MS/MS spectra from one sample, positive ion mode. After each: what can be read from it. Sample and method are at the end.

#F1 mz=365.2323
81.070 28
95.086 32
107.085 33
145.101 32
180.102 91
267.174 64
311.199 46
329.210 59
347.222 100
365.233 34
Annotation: Ion C21H33O5+, likely [M+H]+ of C21H32O5; structure open. Estimated probability 0.76. Eluted at 167 s.
Structure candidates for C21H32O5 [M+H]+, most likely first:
- Tetrahydrocortisone, CC12CCC(O)CC1CCC1C2C(=O)CC2(C)C1CCC2(O)C(=O)CO: 0.10
- 18-Hydroxy-11-dehydrotetrahydrocorticosterone, CC12CCC(O)CC1CCC1C2C(=O)CC2(CO)C(C(=O)CO)CCC12: 0.07
- CC(O)C1CCC2(O)C3=CC(=O)C4CC(O)C(O)CC4(C)C3CCC12C: 0.04
- something else: 0.79
Fragment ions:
- 365.233 = precursor
- 347.222 = C21H31O4+ (loss of H2O)
- 329.210 = C21H29O3+ (loss of 2 H2O)
- 311.199 = C21H27O2+ (loss of 3 H2O)
- 267.174 = C19H23O+ (loss of C2H10O4)
- 145.101 = C11H13+
- 107.085 = C8H11+
- 95.086 = C7H11+
- 81.070 = C6H9+

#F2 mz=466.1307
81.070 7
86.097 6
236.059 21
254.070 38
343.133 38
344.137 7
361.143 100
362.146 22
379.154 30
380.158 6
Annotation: Fragments with one fitting formula: 86.097 C5H12N+, 81.070 C6H9+. Eluted at 168 s.

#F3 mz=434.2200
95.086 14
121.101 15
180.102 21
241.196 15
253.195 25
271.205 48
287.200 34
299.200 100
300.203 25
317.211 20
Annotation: Candidate ion formulas, none certain: C24H33KN3O2+, score 0.68. Top candidate: [M+K]+ of C24H33N3O2. Under C24H33KN3O2+: assigned ions: 299.200 C20H27O2+, 287.200 C19H27O2+, 271.205 C19H27O+, 253.195 C19H25+, 241.196 C18H25+, 180.102 C10H14NO2+, 95.086 C7H11+. Eluted at 169 s.

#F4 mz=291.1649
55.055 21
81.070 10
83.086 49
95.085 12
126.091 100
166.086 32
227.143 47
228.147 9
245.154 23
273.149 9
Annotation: Fragments with one fitting formula: 83.086 C6H11+, 81.070 C6H9+, 55.055 C4H7+. Eluted at 169 s.

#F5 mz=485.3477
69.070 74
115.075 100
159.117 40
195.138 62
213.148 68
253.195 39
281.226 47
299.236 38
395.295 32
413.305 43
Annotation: Fragments with one fitting formula: 159.117 C12H15+, 69.070 C5H9+. Eluted at 169 s.

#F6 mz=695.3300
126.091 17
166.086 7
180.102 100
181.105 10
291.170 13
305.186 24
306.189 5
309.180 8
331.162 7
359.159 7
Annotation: Best ion formula, uncertain: C34H48N4NaO10+. Another ion of the same compound would help confirm this. Estimated probability 0.72. Eluted at 169 s.
Fragment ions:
- 291.170 = C16H23N2O3+
- 180.102 = C10H14NO2+
- 166.086 = C9H12NO2+
- 126.091 = C7H12NO+

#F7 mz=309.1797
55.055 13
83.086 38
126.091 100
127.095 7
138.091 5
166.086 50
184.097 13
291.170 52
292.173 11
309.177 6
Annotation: Best ion formula, uncertain: C16H25N2O4+. The call may need more than this one scan. Estimated probability 0.60. Eluted at 170 s.
Fragment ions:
- 291.170 = C16H23N2O3+ (loss of H2O)
- 184.097 = C9H14NO3+
- 166.086 = C9H12NO2+
- 138.091 = C8H12NO+
- 126.091 = C7H12NO+
- 83.086 = C6H11+
- 55.055 = C4H7+

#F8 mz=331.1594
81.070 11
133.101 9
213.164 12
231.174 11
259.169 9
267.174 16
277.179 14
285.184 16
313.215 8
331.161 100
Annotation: Fragments with one fitting formula: 81.070 C6H9+. Eluted at 170 s.

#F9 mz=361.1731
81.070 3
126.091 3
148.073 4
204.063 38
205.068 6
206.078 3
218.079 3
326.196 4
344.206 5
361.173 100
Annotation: Best ion formula, uncertain: C17H26N2NaO5+. Another ion of the same compound would help confirm this. Estimated probability 0.70. Eluted at 170 s.
Fragment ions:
- 361.173 = precursor
- 218.079 = C10H13NNaO3+
- 206.078 = C9H13NNaO3+
- 204.063 = C9H11NNaO3+
- 148.073 = C7H11NNaO+
- 126.091 = C7H12NO+
- 81.070 = C6H9+

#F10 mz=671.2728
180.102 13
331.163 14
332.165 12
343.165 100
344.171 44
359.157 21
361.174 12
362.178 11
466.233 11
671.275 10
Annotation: Unknown. Eluted at 170 s.

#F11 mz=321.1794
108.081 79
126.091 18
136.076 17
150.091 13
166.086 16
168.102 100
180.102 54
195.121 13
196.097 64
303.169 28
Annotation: Best ion formula, uncertain: C17H25N2O4+. Estimated probability 0.78. Eluted at 170 s.
Fragment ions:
- 303.169 = C17H23N2O3+ (loss of H2O)
- 196.097 = C10H14NO3+
- 180.102 = C10H14NO2+
- 168.102 = C9H14NO2+
- 166.086 = C9H12NO2+
- 150.091 = C9H12NO+
- 136.076 = C8H10NO+
- 126.091 = C7H12NO+
- 108.081 = C7H10N+

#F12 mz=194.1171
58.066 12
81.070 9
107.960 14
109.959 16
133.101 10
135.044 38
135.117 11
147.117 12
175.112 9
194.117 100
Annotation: Ion C11H16NO2+, likely [M+H]+ of C11H15NO2; structure open. Estimated probability 0.78. Eluted at 171 s.
Fragment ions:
- 194.117 = precursor
- 135.117 = C10H15+ (loss of CHNO2)
- 135.044 = C8H7O2+ (loss of C3H9N)
- 133.101 = C10H13+ (loss of CH3NO2)
- 81.070 = C6H9+
- 58.066 = C3H8N+

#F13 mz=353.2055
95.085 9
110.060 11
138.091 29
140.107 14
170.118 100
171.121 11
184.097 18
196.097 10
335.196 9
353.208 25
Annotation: Candidate ion formulas, none certain: C18H29N2O5+, score 0.71. Top candidate: [M+H]+ of C18H28N2O5. Under C18H29N2O5+: peaks explained: 335.196 C18H27N2O4+, 196.097 C10H14NO3+, 184.097 C9H14NO3+, 170.118 C9H16NO2+, 140.107 C8H14NO+, 138.091 C8H12NO+, 110.060 C6H8NO+, 95.085 C7H11+. Eluted at 171 s.

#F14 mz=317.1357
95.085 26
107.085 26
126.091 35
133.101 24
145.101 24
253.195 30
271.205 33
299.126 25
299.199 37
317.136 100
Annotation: Ion C16H22NaO5+, likely [M+Na]+ of C16H22O5; structure open. Estimated probability 0.72. Eluted at 171 s.
Fragment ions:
- 317.136 = precursor
- 299.126 = C16H20NaO4+ (loss of H2O)
- 145.101 = C11H13+
- 133.101 = C10H13+
- 107.085 = C8H11+
- 95.085 = C7H11+

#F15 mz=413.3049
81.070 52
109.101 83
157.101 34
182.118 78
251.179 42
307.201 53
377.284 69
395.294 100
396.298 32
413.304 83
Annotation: Neutral losses: H2O to 395.294, 2 H2O to 377.284. Fragments with one fitting formula: 157.101 C12H13+, 109.101 C8H13+, 81.070 C6H9+. Eluted at 173 s.

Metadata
Organism: Rattus norvegicus
MS platform: Q Exactive
Preparation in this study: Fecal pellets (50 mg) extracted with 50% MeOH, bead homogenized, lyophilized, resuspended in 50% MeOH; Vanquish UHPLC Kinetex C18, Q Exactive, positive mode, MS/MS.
Sample: material: feces
Title: ONR RatStudy
MassIVE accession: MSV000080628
